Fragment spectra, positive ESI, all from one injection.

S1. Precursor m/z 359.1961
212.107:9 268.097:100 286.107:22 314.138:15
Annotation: Ion formula probably C20H27N2O4+. Much of the strong signal is not assigned to this ion. Elutes at 169 s.

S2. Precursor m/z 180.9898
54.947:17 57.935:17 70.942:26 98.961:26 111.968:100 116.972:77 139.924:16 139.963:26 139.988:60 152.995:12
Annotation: Likely inorganic or metal-containing ion. Elutes at 180 s.

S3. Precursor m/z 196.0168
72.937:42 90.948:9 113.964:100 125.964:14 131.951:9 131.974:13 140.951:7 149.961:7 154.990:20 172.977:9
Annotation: Likely inorganic or metal-containing ion. Elutes at 182 s.

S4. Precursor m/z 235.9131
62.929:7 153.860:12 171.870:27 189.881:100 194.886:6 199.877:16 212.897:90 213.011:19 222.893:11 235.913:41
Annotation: Likely inorganic or metal-containing ion. Elutes at 205 s.

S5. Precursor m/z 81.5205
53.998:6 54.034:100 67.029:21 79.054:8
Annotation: Not annotated. Elutes at 204 s.

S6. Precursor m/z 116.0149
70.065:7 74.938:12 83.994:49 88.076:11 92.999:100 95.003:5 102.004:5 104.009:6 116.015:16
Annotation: Unassigned. Elutes at 183 s.

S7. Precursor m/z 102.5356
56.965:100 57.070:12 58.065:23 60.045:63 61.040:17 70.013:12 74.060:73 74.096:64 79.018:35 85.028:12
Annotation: Unknown. Elutes at 179 s.

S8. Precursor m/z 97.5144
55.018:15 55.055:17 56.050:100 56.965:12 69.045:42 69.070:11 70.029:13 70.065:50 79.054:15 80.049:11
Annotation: No annotation. Elutes at 190 s.

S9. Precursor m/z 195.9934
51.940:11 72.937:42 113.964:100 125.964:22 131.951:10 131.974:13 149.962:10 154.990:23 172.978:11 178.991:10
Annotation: Likely inorganic or metal-containing ion. Elutes at 190 s.

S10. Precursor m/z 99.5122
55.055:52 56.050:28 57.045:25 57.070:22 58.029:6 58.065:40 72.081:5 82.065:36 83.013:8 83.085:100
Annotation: Unknown. Elutes at 195 s.

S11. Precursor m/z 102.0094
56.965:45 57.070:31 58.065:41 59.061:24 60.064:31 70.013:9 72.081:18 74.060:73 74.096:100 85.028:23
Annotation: Not annotated. Elutes at 197 s.

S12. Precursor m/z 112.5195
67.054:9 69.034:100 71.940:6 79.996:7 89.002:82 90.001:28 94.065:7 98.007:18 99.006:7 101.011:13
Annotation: No confident match or formula. Elutes at 177 s.

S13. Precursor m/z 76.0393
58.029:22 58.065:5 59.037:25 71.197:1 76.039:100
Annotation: Ion C2H6NO2+, likely [M+H]+ of C2H5NO2; structure open. Elutes at 195 s.
Peak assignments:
  76.039 precursor
  58.029 C2H4NO+ loss of H2O
Ranked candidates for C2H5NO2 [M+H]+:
  0.22 aci-nitroethane, CC=[N+]([O-])O
  0.11 Acetohydroxamic acid, CC(=O)NO
  0.04 N-hydroxy-N-methylformamide, CN(O)C=O
  0.03 N-methoxymethanimine oxide, C=[N+]([O-])OC
  0.60 something else

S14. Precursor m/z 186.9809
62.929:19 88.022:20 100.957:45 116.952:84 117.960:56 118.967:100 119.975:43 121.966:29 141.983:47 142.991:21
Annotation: Likely inorganic or metal-containing ion. Elutes at 195 s.

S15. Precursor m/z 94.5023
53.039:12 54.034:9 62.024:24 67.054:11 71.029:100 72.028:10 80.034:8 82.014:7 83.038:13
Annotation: Unassigned. Elutes at 175 s.

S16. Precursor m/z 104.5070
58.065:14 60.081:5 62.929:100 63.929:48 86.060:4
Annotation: Likely inorganic or metal-containing ion. Elutes at 166 s.

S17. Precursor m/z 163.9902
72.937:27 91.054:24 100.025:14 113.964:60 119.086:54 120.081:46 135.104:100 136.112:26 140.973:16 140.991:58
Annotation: Not annotated. Elutes at 187 s.

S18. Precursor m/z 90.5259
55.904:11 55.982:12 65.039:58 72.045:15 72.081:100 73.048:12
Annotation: No annotation. Elutes at 187 s.

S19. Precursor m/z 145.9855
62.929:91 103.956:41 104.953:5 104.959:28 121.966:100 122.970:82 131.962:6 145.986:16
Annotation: Likely inorganic or metal-containing ion. Elutes at 166 s.

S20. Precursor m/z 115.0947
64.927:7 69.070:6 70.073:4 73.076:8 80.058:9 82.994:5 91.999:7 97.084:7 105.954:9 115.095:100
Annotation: Losses from the precursor: H2O to 97.084, H2O + NH3 to 80.058, CH3NO to 70.073. Elutes at 205 s.

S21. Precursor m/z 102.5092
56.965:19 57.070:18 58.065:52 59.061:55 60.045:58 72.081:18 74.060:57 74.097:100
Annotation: Unassigned. Elutes at 194 s.

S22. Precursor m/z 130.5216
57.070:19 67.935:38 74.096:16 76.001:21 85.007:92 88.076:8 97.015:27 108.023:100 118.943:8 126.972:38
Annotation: No annotation. Elutes at 191 s.

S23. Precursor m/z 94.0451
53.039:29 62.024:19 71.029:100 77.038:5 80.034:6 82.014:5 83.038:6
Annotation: Unknown. Elutes at 200 s.

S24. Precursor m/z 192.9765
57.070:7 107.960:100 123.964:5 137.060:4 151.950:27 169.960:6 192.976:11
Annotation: Likely calcium adduct ion: CaC3H4N3O3Na+. Elutes at 197 s.

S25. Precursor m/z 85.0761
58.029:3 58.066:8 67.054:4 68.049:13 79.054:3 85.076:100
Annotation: Ion C4H9N2+, likely [M+H]+ of C4H8N2; structure open. Elutes at 188 s.
Peak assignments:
  85.076 precursor
  68.049 C4H6N+ loss of NH3
  58.066 C3H8N+ loss of HCN

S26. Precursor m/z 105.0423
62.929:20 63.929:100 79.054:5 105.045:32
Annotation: Composition C4H6N2Na+; not identified further. This ion alone may not settle the call. Much of the strong signal is not assigned to this ion. Elutes at 193 s.

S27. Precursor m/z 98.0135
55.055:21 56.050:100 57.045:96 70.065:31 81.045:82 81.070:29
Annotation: No confident match or formula. Elutes at 202 s.

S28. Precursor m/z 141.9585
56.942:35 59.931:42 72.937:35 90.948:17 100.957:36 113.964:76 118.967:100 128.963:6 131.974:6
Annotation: Likely inorganic or metal-containing ion. Elutes at 181 s.

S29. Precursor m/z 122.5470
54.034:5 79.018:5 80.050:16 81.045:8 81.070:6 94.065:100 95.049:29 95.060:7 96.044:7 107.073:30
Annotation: No confident match or formula. Elutes at 197 s.

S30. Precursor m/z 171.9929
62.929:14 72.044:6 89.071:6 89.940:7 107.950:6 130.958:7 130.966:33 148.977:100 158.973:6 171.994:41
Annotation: Likely inorganic or metal-containing ion. Elutes at 184 s.

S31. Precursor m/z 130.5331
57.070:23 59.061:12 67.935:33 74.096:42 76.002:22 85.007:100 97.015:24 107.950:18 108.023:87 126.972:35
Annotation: No confident match or formula. Elutes at 204 s.

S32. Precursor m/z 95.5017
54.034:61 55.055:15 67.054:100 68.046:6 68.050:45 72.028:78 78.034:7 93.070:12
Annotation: No annotation. Elutes at 180 s.

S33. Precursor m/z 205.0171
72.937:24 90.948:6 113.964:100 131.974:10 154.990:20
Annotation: Likely inorganic or metal-containing ion. Elutes at 172 s.

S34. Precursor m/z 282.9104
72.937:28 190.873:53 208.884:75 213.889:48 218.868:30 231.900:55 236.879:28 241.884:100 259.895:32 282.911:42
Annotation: Likely inorganic or metal-containing ion. Elutes at 182 s.

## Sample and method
Instrument: Q Exactive
Sample metadata: run type: blank; method: Q Exactive, positive mode, ddMS2
Data set: Mice GIMap Oesophagus Positive
